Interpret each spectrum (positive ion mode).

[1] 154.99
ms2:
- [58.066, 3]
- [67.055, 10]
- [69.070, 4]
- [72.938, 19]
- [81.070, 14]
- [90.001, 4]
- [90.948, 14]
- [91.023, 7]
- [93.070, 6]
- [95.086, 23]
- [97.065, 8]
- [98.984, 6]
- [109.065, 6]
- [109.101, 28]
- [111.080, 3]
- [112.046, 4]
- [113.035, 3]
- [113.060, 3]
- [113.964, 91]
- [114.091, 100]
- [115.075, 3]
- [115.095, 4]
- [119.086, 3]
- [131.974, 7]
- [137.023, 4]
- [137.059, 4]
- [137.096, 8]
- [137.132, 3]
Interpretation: No confident match or formula. RT = 50.3 min

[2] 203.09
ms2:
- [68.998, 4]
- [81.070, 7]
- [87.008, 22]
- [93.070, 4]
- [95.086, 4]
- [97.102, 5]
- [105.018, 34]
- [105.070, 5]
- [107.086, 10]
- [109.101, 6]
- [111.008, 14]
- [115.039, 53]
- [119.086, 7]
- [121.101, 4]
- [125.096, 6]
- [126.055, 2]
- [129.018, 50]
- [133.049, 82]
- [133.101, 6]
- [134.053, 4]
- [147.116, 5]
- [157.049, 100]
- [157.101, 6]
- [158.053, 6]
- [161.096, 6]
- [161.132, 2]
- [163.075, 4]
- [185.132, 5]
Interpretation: Fragments with one fitting formula: 157.101 C12H13+, 157.049 C7H9O4+, 133.101 C10H13+, 133.049 C5H9O4+, 129.018 C5H5O4+, 125.096 C8H13O+, 119.086 C9H11+, 115.039 C5H7O3+, 105.018 C3H5O4+. RT = 50.3 min

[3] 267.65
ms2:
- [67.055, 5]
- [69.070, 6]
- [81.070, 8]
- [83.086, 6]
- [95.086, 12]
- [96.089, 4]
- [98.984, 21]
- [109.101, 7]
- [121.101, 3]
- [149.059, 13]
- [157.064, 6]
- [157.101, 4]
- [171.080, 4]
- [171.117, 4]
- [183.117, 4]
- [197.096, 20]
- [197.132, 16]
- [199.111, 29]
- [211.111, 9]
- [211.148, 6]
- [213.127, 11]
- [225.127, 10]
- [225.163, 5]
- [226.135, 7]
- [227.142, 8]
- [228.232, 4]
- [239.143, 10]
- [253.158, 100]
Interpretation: Unassigned. RT = 50.3 min

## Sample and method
Source: Aspergillus wentii
Acquired on: Q Exactive
Study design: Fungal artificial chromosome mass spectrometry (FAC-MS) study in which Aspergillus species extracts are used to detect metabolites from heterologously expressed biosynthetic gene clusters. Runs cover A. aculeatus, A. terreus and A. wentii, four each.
Dataset: FAC-MS A terreus
